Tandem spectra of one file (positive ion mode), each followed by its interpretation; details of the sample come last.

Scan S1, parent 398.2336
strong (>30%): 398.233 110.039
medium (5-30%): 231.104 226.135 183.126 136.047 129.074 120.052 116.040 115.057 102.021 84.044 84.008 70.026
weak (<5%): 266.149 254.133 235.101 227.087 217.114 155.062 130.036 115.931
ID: Ion formula probably C24H32NO4+. A better scan would help confirm this. RT = 4.5 min

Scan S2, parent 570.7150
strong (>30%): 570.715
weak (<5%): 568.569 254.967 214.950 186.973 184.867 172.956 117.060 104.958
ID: Likely inorganic or metal-containing ion. Confidence 0.80. RT = 7.2 min

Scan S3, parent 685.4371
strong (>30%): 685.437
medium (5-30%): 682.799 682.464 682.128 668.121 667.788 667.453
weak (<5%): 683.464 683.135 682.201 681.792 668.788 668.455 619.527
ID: Ion formula probably C42H63NaO4P+. This ion alone may not settle the call. RT = 8.2 min

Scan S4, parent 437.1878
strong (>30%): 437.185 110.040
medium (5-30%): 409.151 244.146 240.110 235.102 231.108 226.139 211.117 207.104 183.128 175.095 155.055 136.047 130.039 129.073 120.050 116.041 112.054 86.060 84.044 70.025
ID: Small ions: 130.039 C7H4N3+, 86.060 C4H8NO+, 84.044 C4H6NO+. Possible markers: 84.044 (glutamate or glutamine fragment). RT = 4.6 min

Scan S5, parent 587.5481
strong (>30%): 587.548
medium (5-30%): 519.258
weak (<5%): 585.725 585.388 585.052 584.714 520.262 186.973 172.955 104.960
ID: Likely inorganic or metal-containing ion. A better scan would help confirm this. Confidence 0.78. RT = 7.3 min

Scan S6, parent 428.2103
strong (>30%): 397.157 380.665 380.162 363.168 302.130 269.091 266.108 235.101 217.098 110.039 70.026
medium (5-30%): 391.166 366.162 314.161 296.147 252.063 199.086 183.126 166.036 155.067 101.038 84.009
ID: Reads as calcium adduct ion (CaC17H39NO6Cl+). Confidence 0.59. RT = 9.4 min

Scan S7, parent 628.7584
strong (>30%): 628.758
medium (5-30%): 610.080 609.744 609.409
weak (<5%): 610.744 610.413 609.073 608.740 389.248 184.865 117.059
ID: Likely inorganic or metal-containing ion. A better scan would help confirm this. Confidence 0.77. RT = 7.6 min

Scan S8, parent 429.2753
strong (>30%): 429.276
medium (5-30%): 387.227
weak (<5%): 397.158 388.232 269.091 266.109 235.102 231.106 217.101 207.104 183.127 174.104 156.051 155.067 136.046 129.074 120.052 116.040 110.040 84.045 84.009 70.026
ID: Neutral losses: C3H6 to 387.227. Small ions: 84.045 C4H6NO+. RT = 4.4 min

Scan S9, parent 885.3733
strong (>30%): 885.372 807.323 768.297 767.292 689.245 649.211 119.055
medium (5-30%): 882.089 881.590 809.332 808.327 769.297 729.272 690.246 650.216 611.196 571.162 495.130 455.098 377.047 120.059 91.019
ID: Ion formula probably C42H61O20+. This ion alone may not settle the call. RT = 6.6 min

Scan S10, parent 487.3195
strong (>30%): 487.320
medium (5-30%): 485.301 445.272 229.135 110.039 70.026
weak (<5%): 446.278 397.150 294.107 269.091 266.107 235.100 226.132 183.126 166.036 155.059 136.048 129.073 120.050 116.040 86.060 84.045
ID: Neutral losses: C3H6 to 445.272. Small ions: 86.060 C4H8NO+, 84.045 C4H6NO+. Possible markers: 84.045 (glutamate or glutamine fragment). RT = 4.7 min

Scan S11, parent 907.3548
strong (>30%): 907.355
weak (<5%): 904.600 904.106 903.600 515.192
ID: Ion formula probably C42H60NaO20+. A better scan would help confirm this. RT = 6.6 min

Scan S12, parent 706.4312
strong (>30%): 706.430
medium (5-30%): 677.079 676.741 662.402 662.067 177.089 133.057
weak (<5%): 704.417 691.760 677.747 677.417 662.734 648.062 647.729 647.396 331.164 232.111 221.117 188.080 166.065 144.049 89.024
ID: Small ions: 89.024 C3H5O3+. RT = 5.4 min

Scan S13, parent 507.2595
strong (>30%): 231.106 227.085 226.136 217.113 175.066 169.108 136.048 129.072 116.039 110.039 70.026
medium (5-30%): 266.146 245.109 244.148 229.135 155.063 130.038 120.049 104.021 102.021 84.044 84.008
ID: Small ions: 169.108 C7H13N4O+, 84.044 C4H6NO+, 84.008 C3H2NO2+. Possible markers: 84.044 (glutamate or glutamine fragment). RT = 4.5 min

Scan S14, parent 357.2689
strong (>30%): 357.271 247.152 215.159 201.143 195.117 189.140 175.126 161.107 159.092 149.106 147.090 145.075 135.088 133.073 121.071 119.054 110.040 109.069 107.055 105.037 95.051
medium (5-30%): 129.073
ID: No annotation. RT = 4.6 min

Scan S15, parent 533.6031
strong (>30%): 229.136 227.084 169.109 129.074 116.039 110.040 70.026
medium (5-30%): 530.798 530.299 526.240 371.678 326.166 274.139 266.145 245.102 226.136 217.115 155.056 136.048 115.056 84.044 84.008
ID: Small ions: 84.044 C4H6NO+, 84.008 C3H2NO2+. Possible markers: 84.044 (glutamate or glutamine fragment). RT = 4.8 min

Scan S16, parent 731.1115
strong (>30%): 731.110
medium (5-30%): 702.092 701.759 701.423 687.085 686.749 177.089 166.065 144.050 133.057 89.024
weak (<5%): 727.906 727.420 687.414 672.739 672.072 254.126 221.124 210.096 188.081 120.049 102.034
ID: Small ions: 102.034 C7H4N+, 89.024 C3H5O3+. RT = 5.2 min

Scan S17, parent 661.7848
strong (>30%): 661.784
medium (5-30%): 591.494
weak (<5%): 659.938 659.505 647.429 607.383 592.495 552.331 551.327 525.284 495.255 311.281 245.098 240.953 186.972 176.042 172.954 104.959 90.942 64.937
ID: Likely inorganic or metal-containing ion. A better scan would help confirm this. Confidence 0.78. RT = 9.0 min

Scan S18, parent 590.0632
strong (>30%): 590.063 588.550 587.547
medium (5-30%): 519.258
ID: Likely inorganic or metal-containing ion. Confidence 0.80. RT = 7.3 min

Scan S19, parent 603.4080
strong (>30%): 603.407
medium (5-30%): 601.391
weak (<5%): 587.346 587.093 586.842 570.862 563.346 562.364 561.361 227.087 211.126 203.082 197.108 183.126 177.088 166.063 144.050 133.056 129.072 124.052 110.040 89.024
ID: Neutral losses: C3H6 to 561.361. Small ions: 89.024 C3H5O3+. RT = 5.2 min

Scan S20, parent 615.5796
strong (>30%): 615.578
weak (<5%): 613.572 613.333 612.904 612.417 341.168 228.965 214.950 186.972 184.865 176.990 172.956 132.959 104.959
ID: Likely inorganic or metal-containing ion. Confidence 0.65. RT = 9.1 min

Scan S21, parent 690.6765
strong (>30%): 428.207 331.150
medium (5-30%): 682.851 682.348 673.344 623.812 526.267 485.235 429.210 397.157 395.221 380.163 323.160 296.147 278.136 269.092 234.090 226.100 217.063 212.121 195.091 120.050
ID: Unknown. RT = 9.4 min

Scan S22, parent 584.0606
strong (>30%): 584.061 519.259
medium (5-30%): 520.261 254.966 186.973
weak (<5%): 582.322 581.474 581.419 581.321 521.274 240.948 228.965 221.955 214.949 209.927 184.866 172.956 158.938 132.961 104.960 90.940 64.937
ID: Likely inorganic or metal-containing ion. Confidence 0.80. RT = 8.0 min

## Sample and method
Source: Paenibacillus
Instrument: impact HD
Study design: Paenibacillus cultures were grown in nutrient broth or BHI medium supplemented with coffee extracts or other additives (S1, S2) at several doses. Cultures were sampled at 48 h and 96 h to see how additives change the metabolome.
Sample metadata: medium: BHI; time: 48 h; material: bacterial culture extract
Title: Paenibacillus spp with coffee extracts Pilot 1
